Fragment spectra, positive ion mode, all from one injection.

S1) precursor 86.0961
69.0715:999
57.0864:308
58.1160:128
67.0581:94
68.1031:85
The ion is C5H12N+. This scan alone may not settle the call. It comes off at 5.0 min.

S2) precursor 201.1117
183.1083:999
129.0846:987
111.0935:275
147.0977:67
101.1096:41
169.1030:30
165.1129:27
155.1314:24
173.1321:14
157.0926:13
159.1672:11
Best ion formula, uncertain: C10H17O4+. This scan alone may not settle the call. Some main peaks are unassigned, so the spectrum may be mixed. It comes off at 5.3 min.

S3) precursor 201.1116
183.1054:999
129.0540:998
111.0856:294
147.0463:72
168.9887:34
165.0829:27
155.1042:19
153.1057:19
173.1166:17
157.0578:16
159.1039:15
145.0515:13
Best ion formula, uncertain: C10H17O4+. This scan alone may not settle the call. Some main peaks are unassigned, so the spectrum may be mixed. It comes off at 6.7 min.

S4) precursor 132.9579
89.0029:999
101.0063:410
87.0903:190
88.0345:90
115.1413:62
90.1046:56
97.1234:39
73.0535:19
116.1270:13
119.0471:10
Reads as inorganic or metal-containing ion. This scan alone may not settle the call. Estimated probability 0.60. It comes off at 8.4 min.

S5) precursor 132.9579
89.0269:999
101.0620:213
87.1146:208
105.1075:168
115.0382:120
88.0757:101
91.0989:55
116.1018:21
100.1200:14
Reads as inorganic or metal-containing ion. This scan alone may not settle the call. Estimated probability 0.74. It comes off at 7.6 min.

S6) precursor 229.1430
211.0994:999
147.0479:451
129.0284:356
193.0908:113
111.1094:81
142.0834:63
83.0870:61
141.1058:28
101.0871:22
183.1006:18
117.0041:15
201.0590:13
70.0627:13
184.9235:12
Best ion formula, uncertain: C12H21O4+. This scan alone may not settle the call. Some main peaks are unassigned, so the spectrum may be mixed. It comes off at 5.2 min.

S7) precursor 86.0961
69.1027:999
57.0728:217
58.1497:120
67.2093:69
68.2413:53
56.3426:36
Best ion formula, uncertain: C5H12N+. This scan alone may not settle the call. Some main peaks are unassigned, so the spectrum may be mixed. It comes off at 4.9 min.

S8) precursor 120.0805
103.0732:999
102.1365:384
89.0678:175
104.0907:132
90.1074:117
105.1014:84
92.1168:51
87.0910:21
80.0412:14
Best ion formula, uncertain: C8H10N+. This scan alone may not settle the call. Some main peaks are unassigned, so the spectrum may be mixed. It comes off at 7.9 min.

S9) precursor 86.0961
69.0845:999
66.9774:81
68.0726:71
Best ion formula, uncertain: C5H12N+. This scan alone may not settle the call. Some main peaks are unassigned, so the spectrum may be mixed. It comes off at 5.0 min.

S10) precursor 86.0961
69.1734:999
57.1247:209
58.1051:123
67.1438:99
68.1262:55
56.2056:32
Best ion formula, uncertain: C5H12N+. This scan alone may not settle the call. Some main peaks are unassigned, so the spectrum may be mixed. It comes off at 4.9 min.

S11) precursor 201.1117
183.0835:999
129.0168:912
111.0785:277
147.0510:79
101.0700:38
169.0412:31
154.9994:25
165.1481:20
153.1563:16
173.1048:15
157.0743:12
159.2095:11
Best ion formula, uncertain: C10H17O4+. This scan alone may not settle the call. Some main peaks are unassigned, so the spectrum may be mixed. It comes off at 7.1 min.

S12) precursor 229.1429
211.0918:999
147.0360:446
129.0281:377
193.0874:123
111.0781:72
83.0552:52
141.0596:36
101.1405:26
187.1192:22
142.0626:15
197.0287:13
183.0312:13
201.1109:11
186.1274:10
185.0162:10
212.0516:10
Best ion formula, uncertain: C12H21O4+. This scan alone may not settle the call. Some main peaks are unassigned, so the spectrum may be mixed. It comes off at 7.5 min.

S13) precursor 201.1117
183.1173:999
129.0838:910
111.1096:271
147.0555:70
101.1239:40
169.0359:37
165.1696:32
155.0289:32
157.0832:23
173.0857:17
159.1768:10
Best ion formula, uncertain: C10H17O4+. This scan alone may not settle the call. Some main peaks are unassigned, so the spectrum may be mixed. It comes off at 7.5 min.

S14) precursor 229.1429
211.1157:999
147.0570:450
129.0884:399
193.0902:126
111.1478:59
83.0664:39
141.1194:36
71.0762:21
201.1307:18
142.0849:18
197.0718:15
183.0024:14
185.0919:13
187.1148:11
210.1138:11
The ion is C12H21O4+. This scan alone may not settle the call. Some main peaks are unassigned, so the spectrum may be mixed. It comes off at 6.7 min.

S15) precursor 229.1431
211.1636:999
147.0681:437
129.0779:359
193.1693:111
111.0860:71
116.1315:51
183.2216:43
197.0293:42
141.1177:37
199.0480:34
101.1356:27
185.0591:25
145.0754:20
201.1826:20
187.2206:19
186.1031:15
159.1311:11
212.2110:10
The ion is C12H21O4+. This scan alone may not settle the call. Some main peaks are unassigned, so the spectrum may be mixed. It comes off at 8.7 min.

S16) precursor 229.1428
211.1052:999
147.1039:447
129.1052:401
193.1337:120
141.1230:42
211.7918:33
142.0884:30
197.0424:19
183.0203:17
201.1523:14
Best ion formula, uncertain: C12H21O4+. This scan alone may not settle the call. Some main peaks are unassigned, so the spectrum may be mixed. It comes off at 6.2 min.

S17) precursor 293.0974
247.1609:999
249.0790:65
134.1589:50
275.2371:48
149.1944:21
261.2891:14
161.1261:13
Best ion formula, uncertain: C10H17N2O8+. Another ion of the same compound would help confirm this. Some main peaks are unassigned, so the spectrum may be mixed. It comes off at 5.2 min.

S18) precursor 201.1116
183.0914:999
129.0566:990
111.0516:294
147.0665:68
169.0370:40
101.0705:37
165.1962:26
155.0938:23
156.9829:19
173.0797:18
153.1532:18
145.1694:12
Best ion formula, uncertain: C10H17O4+. This scan alone may not settle the call. Some main peaks are unassigned, so the spectrum may be mixed. It comes off at 6.2 min.

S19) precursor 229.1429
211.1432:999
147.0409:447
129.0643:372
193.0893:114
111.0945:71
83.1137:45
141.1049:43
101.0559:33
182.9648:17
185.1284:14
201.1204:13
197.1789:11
Best ion formula, uncertain: C12H21O4+. This scan alone may not settle the call. Some main peaks are unassigned, so the spectrum may be mixed. It comes off at 7.1 min.

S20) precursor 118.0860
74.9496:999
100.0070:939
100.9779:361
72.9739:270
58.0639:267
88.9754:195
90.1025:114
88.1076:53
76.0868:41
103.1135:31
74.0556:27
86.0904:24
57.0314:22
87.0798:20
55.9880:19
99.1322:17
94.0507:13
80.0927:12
Best ion formula, uncertain: C5H12NO2+. Some main peaks are unassigned, so the spectrum may be mixed. It comes off at 7.0 min.

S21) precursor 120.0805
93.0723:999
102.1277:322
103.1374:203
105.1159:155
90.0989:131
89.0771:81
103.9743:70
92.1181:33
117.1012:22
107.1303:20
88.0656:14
Best ion formula, uncertain: C8H10N+. This scan alone may not settle the call. Some main peaks are unassigned, so the spectrum may be mixed. It comes off at 8.4 min.

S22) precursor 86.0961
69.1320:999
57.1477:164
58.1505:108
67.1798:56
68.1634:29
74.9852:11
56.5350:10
Best ion formula, uncertain: C5H12N+. This scan alone may not settle the call. Some main peaks are unassigned, so the spectrum may be mixed. It comes off at 4.9 min.

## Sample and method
Organism or sample type: Homo sapiens
Mass spectrometer: LTQ Orbitrap Velos (Thermo Scientific)
Run details: material: maternal plasma
Dataset: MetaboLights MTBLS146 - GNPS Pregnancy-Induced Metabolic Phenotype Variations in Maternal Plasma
Tags: Homo sapiens
MassIVE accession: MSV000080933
